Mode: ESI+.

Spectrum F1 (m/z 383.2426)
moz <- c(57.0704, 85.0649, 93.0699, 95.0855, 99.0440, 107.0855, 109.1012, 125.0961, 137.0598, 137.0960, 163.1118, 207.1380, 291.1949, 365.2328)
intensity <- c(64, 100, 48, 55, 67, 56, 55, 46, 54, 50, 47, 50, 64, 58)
label <- c("C4H9+", "C5H9O+", "C7H9+", "C7H11+", "C5H7O2+", "C8H11+", "C8H13+", NA, "C8H9O2+", "C9H13O+", "C11H15O+", "C13H19O2+", "C18H27O3+", "C21H33O5+")
Best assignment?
A weak lead: MG 18:4;O2, C21H34O6, [M+H]+. It comes off at 3.4 min.

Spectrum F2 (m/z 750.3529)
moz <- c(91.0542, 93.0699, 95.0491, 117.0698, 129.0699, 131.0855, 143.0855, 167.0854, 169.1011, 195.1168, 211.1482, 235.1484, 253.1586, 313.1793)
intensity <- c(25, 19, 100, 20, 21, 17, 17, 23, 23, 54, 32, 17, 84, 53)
label <- c("C7H7+", "C7H9+", "C6H7O+", "C9H9+", "C10H9+", "C10H11+", "C11H11+", "C13H11+", "C13H13+", "C15H15+", "C16H19+", "C18H19+", "C18H21O+", "C20H25O3+")
Annotation?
Ion C34H56NO17+, likely [M+NH4]+ of C34H52O17; structure open. It comes off at 3.4 min.

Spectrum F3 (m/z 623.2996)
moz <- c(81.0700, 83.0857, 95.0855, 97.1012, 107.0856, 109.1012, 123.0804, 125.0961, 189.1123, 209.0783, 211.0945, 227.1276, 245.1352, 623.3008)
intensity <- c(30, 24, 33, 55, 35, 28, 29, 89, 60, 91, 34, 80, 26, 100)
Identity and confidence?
Low-mass fragments fit 109.1012 C8H13+, 107.0856 C8H11+, 97.1012 C7H13+, 95.0855 C7H11+, 83.0857 C6H11+, 81.0700 C6H9+. It comes off at 3.5 min.

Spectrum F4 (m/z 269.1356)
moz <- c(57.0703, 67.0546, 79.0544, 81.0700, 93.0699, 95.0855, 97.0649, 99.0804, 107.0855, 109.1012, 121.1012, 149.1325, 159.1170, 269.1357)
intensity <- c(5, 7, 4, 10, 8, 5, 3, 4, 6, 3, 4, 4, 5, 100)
label <- c("C4H9+", "C5H7+", "C6H7+", "C6H9+", "C7H9+", "C7H11+", "C6H9O+", "C6H11O+", "C8H11+", "C8H13+", NA, "C11H17+", NA, "C12H22NaO5+ precursor")
Identity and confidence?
Tentative composition C12H22NaO5+. The call may need more than this one scan. It comes off at 3.4 min.

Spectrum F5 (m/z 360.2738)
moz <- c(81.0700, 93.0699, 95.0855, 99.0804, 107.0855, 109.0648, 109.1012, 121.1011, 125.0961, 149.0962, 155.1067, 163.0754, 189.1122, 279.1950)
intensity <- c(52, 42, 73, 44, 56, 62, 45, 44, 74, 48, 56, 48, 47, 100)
label <- c("C6H9+", "C7H9+", "C7H11+", "C6H11O+", "C8H11+", "C7H9O+", "C8H13+", NA, NA, "C10H13O+", "C9H15O2+", "C10H11O2+", "C9H17O4+", "C17H27O3+")
What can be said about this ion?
Tentative composition C19H38NO5+. It comes off at 3.4 min.

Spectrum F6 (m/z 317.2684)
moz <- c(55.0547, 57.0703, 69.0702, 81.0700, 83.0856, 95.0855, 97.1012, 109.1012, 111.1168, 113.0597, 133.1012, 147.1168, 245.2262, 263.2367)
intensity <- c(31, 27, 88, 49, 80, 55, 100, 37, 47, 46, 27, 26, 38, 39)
label <- c("C4H7+", "C4H9+", "C5H9+", "C6H9+", "C6H11+", "C7H11+", "C7H13+", "C8H13+", "C8H15+", "C6H9O2+", NA, "C11H15+", "C18H29+", "C18H31O+")
Annotation?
[M+H]+ of C18H36O4; probably 9,10-Dihydroxystearic acid, CCCCCCCCC(O)C(O)CCCCCCCC(=O)O or a near isomer. Likely class: Fatty Acyls. It comes off at 3.5 min.

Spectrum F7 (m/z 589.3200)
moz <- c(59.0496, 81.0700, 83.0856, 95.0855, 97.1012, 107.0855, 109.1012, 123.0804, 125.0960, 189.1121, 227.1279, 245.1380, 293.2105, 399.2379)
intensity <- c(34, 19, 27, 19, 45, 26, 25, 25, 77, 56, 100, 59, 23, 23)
label <- c("C3H7O+", "C6H9+", "C6H11+", "C7H11+", "C7H13+", "C8H11+", "C8H13+", NA, NA, "C9H17O4+", "C12H19O4+", "C12H21O5+", "C18H29O3+", "C21H35O7+")
Best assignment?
Tentative composition C29H49O12+. It comes off at 3.5 min.

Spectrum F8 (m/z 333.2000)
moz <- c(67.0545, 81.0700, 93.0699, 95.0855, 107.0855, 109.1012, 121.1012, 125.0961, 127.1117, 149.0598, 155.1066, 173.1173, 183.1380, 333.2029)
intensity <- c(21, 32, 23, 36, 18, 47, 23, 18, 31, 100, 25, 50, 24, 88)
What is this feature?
Tentative formulas, best first: C15H29N2O6+ (96% of fragment height). Low-mass fragments fit 109.1012 C8H13+, 107.0855 C8H11+, 95.0855 C7H11+, 93.0699 C7H9+, 81.0700 C6H9+, 67.0545 C5H7+. It comes off at 3.4 min.

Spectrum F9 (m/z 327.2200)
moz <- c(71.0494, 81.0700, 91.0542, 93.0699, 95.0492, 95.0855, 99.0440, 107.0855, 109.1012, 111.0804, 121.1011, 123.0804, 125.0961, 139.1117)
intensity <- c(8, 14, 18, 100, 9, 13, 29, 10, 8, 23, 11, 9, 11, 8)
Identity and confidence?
Low-mass fragments fit 109.1012 C8H13+, 107.0855 C8H11+, 95.0855 C7H11+, 93.0699 C7H9+, 91.0542 C7H7+, 81.0700 C6H9+. Possible markers: 91.0542 (benzyl or tropylium). It comes off at 3.5 min.

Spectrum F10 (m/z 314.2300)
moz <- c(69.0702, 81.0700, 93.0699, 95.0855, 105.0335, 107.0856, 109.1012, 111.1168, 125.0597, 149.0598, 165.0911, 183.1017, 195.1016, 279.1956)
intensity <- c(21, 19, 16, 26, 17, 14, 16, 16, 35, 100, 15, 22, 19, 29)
label <- c("C5H9+", "C6H9+", "C7H9+", "C7H11+", "C7H5O+", "C8H11+", "C8H13+", "C8H15+", "C7H9O2+", "C9H9O2+", "C10H13O2+", "C10H15O3+", NA, "C17H27O3+")
What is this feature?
Ion C17H32NO4+, likely [M+NH4]+ of C17H28O4; structure open. It comes off at 3.5 min.

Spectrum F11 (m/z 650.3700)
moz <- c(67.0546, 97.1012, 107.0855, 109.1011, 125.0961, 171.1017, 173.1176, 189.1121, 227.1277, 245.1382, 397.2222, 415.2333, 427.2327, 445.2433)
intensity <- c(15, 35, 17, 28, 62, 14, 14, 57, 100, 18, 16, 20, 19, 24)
label <- c("C5H7+", "C7H13+", "C8H11+", "C8H13+", NA, "C9H15O3+", "C9H17O3+", "C9H17O4+", "C12H19O4+", "C12H21O5+", "C21H33O7+", "C21H35O8+", "C22H35O8+", "C22H37O9+")
Best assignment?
Tentative composition C31H56NO13+. It comes off at 3.5 min.

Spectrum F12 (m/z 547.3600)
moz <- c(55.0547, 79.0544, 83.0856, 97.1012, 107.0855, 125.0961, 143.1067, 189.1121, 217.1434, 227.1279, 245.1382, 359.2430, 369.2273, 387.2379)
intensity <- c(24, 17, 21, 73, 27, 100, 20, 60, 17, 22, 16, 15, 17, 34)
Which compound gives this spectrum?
Tentative formulas, best first: C30H52NaO7+ (100% of fragment height); C32H51O7+ (97% of fragment height). Low-mass fragments fit 107.0855 C8H11+, 97.1012 C7H13+, 83.0856 C6H11+, 79.0544 C6H7+, 55.0547 C4H7+. It comes off at 3.5 min.

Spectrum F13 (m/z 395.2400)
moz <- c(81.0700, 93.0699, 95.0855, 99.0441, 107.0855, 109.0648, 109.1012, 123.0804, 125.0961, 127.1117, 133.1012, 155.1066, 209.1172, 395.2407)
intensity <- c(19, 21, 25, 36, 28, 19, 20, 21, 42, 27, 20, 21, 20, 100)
label <- c("C6H9+", "C7H9+", "C7H11+", "C5H7O2+", "C8H11+", "C7H9O+", "C8H13+", NA, NA, "C8H15O+", NA, "C9H15O2+", "C12H17O3+", "C22H35O6+ precursor")
Identity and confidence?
Tentative composition C22H35O6+. It comes off at 3.5 min.
Structure candidates for C22H34O6 [M+H]+, most likely first: CC1(C)OC2(CCC(C)(C3CCC(C4(C)CCC(=O)O4)O3)O2)C2(C)CCC1O2, p=0.23; none of these, p=0.77

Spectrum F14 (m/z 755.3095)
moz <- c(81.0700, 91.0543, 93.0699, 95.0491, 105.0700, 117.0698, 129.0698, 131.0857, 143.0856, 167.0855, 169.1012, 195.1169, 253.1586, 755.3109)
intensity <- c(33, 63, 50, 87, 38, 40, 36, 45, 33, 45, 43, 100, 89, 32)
label <- c("C6H9+", "C7H7+", "C7H9+", "C6H7O+", "C8H9+", "C9H9+", "C10H9+", "C10H11+", "C11H11+", "C13H11+", "C13H13+", "C15H15+", "C18H21O+", "C34H52NaO17+ precursor")
Which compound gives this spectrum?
Tentative composition C34H52NaO17+. Another ion of the same compound would help confirm this. It comes off at 3.4 min.

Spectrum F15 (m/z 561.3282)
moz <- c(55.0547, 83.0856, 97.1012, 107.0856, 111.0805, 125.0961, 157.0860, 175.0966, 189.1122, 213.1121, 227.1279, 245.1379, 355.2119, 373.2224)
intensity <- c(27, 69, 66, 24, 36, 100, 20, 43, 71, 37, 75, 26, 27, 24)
label <- c("C4H7+", "C6H11+", "C7H13+", "C8H11+", "C7H11O+", NA, "C8H13O3+", "C8H15O4+", "C9H17O4+", "C11H17O4+", "C12H19O4+", "C12H21O5+", "C19H31O6+", "C19H33O7+")
Identity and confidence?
Tentative composition C28H49O11+. It comes off at 3.4 min.

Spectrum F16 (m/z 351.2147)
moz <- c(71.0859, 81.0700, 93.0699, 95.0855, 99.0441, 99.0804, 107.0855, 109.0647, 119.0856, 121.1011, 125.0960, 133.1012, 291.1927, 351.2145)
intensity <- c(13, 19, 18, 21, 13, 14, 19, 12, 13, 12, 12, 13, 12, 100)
label <- c("C5H11+", "C6H9+", "C7H9+", "C7H11+", "C5H7O2+", "C6H11O+", "C8H11+", "C7H9O+", "C9H11+", NA, NA, NA, "C16H28NaO3+", "C18H32NaO5+ precursor")
What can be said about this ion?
Tentative composition C18H32NaO5+. It comes off at 3.5 min.

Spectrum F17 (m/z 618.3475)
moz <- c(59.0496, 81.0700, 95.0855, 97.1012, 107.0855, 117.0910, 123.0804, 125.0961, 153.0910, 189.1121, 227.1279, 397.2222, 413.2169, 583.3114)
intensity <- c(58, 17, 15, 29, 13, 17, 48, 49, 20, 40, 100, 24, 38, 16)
label <- c("C3H7O+", "C6H9+", "C7H11+", "C7H13+", "C8H11+", "C6H13O2+", NA, NA, "C9H13O2+", "C9H17O4+", "C12H19O4+", "C21H33O7+", "C21H33O8+", "C30H47O11+")
What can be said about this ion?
Tentative composition C30H52NO12+. Another ion of the same compound would help confirm this. It comes off at 3.5 min.

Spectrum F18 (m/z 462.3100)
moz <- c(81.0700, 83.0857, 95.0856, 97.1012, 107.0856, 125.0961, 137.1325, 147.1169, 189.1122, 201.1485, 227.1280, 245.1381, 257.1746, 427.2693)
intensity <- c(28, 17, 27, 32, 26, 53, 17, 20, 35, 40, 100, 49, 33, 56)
label <- c("C6H9+", "C6H11+", "C7H11+", "C7H13+", "C8H11+", NA, "C10H17+", "C11H15+", "C9H17O4+", "C11H21O3+", "C12H19O4+", "C12H21O5+", "C14H25O4+", "C23H39O7+")
Identity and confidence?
Ion C23H44NO8+, likely [M+NH4]+ of C23H40O8; structure open. It comes off at 3.5 min.

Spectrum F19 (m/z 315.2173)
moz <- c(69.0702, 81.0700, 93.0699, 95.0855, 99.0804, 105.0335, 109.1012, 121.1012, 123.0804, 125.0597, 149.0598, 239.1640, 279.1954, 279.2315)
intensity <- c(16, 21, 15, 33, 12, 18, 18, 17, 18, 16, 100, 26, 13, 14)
label <- c("C5H9+", "C6H9+", "C7H9+", "C7H11+", "C6H11O+", "C7H5O+", "C8H13+", NA, NA, "C7H9O2+", "C9H9O2+", "C14H23O3+", "C17H27O3+", NA)
Which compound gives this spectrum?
Ion C17H31O5+, likely [M+H]+ of C17H30O5; structure open. This scan alone may not settle the call. It comes off at 3.4 min.

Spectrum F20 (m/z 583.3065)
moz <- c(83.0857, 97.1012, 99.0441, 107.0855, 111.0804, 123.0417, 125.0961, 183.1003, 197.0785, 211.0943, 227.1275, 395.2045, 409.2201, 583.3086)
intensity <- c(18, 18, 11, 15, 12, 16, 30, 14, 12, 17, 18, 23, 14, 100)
label <- c("C6H11+", "C7H13+", "C5H7O2+", "C8H11+", "C7H11O+", "C5H8NaO2+", NA, "C8H16NaO3+", "C8H14NaO4+", "C9H16NaO4+", "C12H19O4+", NA, NA, "C28H48NaO11+ precursor")
Best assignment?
Tentative composition C28H48NaO11+. It comes off at 3.4 min.

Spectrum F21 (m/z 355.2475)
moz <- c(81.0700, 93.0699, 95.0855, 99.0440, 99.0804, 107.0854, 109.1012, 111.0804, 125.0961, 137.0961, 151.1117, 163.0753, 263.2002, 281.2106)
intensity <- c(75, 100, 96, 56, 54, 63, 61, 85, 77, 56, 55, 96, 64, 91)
label <- c("C6H9+", "C7H9+", "C7H11+", "C5H7O2+", "C6H11O+", "C8H11+", "C8H13+", "C7H11O+", NA, "C9H13O+", "C10H15O+", "C10H11O2+", "C17H27O2+", "C17H29O3+")
Which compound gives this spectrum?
Tentative composition C20H35O5+. This scan alone may not settle the call. It comes off at 3.5 min.

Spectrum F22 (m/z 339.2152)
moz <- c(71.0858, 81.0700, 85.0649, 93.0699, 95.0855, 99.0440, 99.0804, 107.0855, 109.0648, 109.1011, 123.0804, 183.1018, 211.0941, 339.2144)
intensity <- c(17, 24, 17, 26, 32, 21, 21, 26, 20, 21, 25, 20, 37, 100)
label <- c("C5H11+", "C6H9+", "C5H9O+", "C7H9+", "C7H11+", "C5H7O2+", "C6H11O+", "C8H11+", "C7H9O+", "C8H13+", NA, "C10H15O3+", NA, "C19H31O5+ precursor")
Which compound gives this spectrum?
Ion C19H31O5+, likely [M+H]+ of C19H30O5; structure open. This scan alone may not settle the call. It comes off at 3.5 min.
Structure candidates for C19H30O5 [M+H]+, most likely first: idebenone, COC1=C(OC)C(=O)C(CCCCCCCCCCO)=C(C)C1=O, p=0.19; none of these, p=0.81

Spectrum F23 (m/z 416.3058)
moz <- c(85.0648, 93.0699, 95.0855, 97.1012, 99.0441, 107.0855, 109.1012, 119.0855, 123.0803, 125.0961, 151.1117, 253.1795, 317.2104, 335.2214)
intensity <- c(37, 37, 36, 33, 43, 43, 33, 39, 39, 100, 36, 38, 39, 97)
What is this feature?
Low-mass fragments fit 119.0855 C9H11+, 109.1012 C8H13+, 107.0855 C8H11+, 97.1012 C7H13+, 95.0855 C7H11+, 93.0699 C7H9+. It comes off at 3.5 min.

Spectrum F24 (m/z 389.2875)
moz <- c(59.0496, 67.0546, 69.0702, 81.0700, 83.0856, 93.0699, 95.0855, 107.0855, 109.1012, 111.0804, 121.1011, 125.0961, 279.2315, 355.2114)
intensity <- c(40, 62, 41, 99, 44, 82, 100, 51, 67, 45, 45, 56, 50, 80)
label <- c("C3H7O+", "C5H7+", "C5H9+", "C6H9+", "C6H11+", "C7H9+", "C7H11+", "C8H11+", "C8H13+", "C7H11O+", NA, NA, "C18H31O2+", NA)
Best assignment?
Ion C21H41O6+, likely [M+H]+ of C21H40O6; structure open. This scan alone may not settle the call. It comes off at 3.5 min.

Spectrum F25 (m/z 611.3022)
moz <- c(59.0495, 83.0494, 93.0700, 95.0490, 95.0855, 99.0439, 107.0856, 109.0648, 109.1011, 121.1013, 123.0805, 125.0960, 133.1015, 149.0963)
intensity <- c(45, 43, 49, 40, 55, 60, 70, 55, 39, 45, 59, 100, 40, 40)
label <- c("C3H7O+", "C5H7O+", "C7H9+", "C6H7O+", "C7H11+", "C5H7O2+", "C8H11+", "C7H9O+", "C8H13+", NA, NA, NA, NA, "C10H13O+")
Best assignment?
Tentative composition C29H48NaO12+. It comes off at 3.5 min.

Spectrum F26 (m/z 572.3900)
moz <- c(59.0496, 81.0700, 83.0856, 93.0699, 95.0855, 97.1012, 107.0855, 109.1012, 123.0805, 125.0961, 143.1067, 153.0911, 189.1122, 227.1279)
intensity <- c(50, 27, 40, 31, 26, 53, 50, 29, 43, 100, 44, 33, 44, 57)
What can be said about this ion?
Tentative formulas, best first: C29H54N3O8+ (100% of fragment height). Low-mass fragments fit 109.1012 C8H13+, 107.0855 C8H11+, 97.1012 C7H13+, 95.0855 C7H11+, 93.0699 C7H9+, 83.0856 C6H11+, 81.0700 C6H9+, 59.0496 C3H7O+. It comes off at 3.5 min.

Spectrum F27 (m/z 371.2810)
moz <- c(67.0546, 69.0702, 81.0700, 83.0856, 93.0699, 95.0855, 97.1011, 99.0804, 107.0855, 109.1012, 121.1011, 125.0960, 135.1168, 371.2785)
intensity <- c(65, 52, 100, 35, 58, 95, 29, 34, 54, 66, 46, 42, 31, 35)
label <- c("C5H7+", "C5H9+", "C6H9+", "C6H11+", "C7H9+", "C7H11+", "C7H13+", "C6H11O+", "C8H11+", "C8H13+", NA, NA, "C10H15+", "C21H39O5+ precursor")
Best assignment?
Ion formula C21H39O5+; adduct and structure open. It comes off at 3.4 min.

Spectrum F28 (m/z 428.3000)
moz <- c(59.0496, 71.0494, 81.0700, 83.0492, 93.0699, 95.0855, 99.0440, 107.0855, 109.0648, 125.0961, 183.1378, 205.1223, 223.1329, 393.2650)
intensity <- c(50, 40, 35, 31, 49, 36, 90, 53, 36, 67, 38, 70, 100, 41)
label <- c("C3H7O+", "C4H7O+", "C6H9+", "C5H7O+", "C7H9+", "C7H11+", "C5H7O2+", "C8H11+", "C7H9O+", NA, "C11H19O2+", "C13H17O2+", "C13H19O3+", "C23H37O5+")
Which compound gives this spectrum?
Ion C23H42NO6+, likely [M+NH4]+ of C23H38O6; structure open. It comes off at 3.5 min.

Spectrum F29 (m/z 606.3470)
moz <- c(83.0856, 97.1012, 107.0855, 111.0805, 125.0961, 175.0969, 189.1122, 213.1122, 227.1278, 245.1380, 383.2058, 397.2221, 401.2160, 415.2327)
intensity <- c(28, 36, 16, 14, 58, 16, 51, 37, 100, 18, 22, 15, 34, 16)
label <- c("C6H11+", "C7H13+", "C8H11+", "C7H11O+", NA, "C8H15O4+", "C9H17O4+", "C11H17O4+", "C12H19O4+", "C12H21O5+", "C20H31O7+", "C21H33O7+", "C20H33O8+", "C21H35O8+")
Which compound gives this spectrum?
Tentative composition C29H52NO12+. It comes off at 3.5 min.

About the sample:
Species: Homo sapiens
Mass spectrometer: Q Exactive
Method: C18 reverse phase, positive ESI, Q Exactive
Time: day 7
Material: oral cavity swab
Extract: ethanol-water (9:1)
Keywords: SEED, untargeted metabolomics, fecal
MassIVE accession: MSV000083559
